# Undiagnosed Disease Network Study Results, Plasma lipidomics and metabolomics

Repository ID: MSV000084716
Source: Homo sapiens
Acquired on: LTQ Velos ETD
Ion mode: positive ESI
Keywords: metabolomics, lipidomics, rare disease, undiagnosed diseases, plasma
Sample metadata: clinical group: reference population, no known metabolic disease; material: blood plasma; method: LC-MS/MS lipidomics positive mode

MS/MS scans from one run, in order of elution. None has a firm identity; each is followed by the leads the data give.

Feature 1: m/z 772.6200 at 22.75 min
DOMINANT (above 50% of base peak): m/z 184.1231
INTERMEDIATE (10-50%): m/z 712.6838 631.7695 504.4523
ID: Tentative composition C44H87NO7P+.

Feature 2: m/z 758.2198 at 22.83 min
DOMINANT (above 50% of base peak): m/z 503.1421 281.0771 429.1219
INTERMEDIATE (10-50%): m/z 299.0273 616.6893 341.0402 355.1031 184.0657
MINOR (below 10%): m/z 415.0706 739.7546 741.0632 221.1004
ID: Likely siloxane background ion. This scan alone may not settle the call.

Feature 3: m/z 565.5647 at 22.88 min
DOMINANT (above 50% of base peak): m/z 282.2786 [C18H36NO+] 310.3100 [C20H40NO+]
INTERMEDIATE (10-50%): m/z 299.3052 [C18H39N2O+] 327.3364 [C20H43N2O+] 309.3260 [C20H41N2+] 281.2949 [C18H37N2+]
ID: Likely N-[2-(hexadecanoylamino)ethyl]octadecanamide, CCCCCCCCCCCCCCCCCC(=O)NCCNC(=O)CCCCCCCCCCCCCCC or a close isomer (C36H72N2O2, [M+H]+). Likely class: Fatty Acyls.
Candidates for C36H72N2O2 [M+H]+, with the chance of each: N-[2-(hexadecanoylamino)ethyl]octadecanamide, CCCCCCCCCCCCCCCCCC(=O)NCCNC(=O)CCCCCCCCCCCCCCC 0.73; something else 0.27

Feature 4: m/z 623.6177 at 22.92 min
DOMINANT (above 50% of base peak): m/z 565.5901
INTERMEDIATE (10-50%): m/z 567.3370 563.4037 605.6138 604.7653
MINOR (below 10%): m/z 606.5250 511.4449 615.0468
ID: Likely inorganic or metal-containing ion. This scan alone may not settle the call.

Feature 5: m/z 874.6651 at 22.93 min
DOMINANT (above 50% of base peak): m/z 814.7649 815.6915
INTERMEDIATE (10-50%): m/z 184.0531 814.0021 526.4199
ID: Tentative composition C52H93NO7P+. This scan alone may not settle the call. Much of the strong signal is not assigned to this ion.

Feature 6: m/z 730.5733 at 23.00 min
DOMINANT (above 50% of base peak): m/z 392.2841
INTERMEDIATE (10-50%): m/z 339.3036 [C25H39+] 712.5938
ID: Tentative composition C41H81NO7P+. Likely class: Glycerophospholipids. This scan alone may not settle the call.

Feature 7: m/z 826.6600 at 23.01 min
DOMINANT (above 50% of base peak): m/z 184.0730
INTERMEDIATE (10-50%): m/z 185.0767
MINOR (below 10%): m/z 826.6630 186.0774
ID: Likely the lipid PC O-40:4 (C48H90NO7P, [M+H]+). What was isolated is the M+2 isotope of that ion.

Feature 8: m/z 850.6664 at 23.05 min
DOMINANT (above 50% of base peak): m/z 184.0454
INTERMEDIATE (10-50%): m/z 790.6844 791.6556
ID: Tentative composition C50H93NO7P+. This scan alone may not settle the call.

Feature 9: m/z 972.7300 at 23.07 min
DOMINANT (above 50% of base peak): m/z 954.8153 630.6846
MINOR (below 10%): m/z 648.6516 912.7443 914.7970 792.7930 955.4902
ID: Composition C54H102NO13+; not identified further. This scan alone may not settle the call.

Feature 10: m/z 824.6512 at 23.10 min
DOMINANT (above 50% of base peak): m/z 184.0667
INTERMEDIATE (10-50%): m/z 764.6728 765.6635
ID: Tentative composition C48H91NO7P+. Much of the strong signal is not assigned to this ion.

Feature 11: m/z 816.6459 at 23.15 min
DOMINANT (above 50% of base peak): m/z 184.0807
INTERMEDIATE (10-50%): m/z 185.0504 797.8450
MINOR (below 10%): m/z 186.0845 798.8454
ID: Tentative composition C46H91NO8P+.

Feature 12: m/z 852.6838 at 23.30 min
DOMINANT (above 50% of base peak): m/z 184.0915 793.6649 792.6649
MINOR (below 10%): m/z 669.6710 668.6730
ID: Tentative composition C50H95NO7P+. This scan alone may not settle the call.

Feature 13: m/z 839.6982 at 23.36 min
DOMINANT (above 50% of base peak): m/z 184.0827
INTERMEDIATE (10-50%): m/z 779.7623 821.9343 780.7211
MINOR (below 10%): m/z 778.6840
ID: Tentative composition C49H96N2O6P+. This scan alone may not settle the call.

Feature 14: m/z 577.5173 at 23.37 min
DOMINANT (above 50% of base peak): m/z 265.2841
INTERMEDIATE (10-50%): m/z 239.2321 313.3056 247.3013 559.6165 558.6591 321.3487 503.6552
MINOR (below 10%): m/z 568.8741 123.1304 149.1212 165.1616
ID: Composition C37H69O4+; not identified further. This scan alone may not settle the call.

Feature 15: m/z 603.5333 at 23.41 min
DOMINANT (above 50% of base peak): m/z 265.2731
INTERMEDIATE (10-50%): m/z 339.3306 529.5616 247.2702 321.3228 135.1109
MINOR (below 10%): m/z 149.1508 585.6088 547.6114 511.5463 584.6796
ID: Composition C39H71O4+; not identified further. This scan alone may not settle the call. Much of the strong signal is not assigned to this ion.

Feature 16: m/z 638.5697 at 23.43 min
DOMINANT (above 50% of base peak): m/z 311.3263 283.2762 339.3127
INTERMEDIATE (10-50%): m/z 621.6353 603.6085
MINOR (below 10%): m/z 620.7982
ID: Tentative composition C39H76NO5+. Much of the strong signal is not assigned to this ion.

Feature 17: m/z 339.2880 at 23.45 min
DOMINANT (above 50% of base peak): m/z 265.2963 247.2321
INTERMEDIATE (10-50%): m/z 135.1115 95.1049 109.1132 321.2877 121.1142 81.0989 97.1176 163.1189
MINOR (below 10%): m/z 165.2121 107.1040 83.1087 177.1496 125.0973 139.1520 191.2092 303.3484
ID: Composition C21H39O3+; not identified further. This scan alone may not settle the call. Much of the strong signal is not assigned to this ion.

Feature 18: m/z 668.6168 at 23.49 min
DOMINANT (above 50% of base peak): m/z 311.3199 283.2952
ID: Tentative composition C41H82NO5+.

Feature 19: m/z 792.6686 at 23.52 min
DOMINANT (above 50% of base peak): m/z 264.2682 [C18H34N+]
INTERMEDIATE (10-50%): m/z 252.2687 [C17H34N+] 282.2789 [C18H36NO+]
MINOR (below 10%): m/z 614.6231 [C42H80NO+]
ID: Likely the lipid HexCer 42:2;O2 (C48H91NO8, [M+H-H2O]+).

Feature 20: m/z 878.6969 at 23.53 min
DOMINANT (above 50% of base peak): m/z 184.0752 [C12H10NO+]
MINOR (below 10%): m/z 819.8309 860.9185 818.7482 590.5404 695.8710
ID: Likely the lipid PC O-44:5 (C52H96NO7P, [M+H]+).

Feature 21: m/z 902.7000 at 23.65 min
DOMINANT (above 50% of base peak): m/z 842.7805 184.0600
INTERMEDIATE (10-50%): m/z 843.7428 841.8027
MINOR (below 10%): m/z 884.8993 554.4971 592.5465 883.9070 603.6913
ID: Tentative composition C54H97NO7P+. This scan alone may not settle the call.

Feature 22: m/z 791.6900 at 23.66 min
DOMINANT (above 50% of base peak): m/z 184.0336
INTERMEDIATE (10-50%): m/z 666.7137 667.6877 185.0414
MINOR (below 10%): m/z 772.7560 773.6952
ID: Tentative composition C45H94N2O6P+. What was isolated is the M+2 isotope of that ion.

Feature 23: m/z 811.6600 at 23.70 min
DOMINANT (above 50% of base peak): m/z 752.5920 [C42H84NNaO6P+ (C3H9N lost)] 628.5988
INTERMEDIATE (10-50%): m/z 184.0731 811.6657 [C45H93N2NaO6P+ (precursor)] 146.9817 [C2H5NaO4P+]
MINOR (below 10%): m/z 751.5786 627.5869
ID: Likely the lipid SM 40:0;O2 (C45H93N2O6P, [M+Na]+).

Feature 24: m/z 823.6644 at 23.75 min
DOMINANT (above 50% of base peak): m/z 640.6005
INTERMEDIATE (10-50%): m/z 764.5937 [C43H84NNaO6P+ (C3H9N lost)] 641.6039 765.5959 146.9819 [C2H5NaO4P+]
ID: Ion C46H93N2NaO6P+, likely [M+Na]+ of C46H93N2O6P; structure open. Likely class: Sphingolipids.

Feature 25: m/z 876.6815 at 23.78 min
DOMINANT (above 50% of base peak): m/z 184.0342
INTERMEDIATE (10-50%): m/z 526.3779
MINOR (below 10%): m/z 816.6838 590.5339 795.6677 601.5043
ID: Tentative composition C52H95NO7P+. This scan alone may not settle the call.
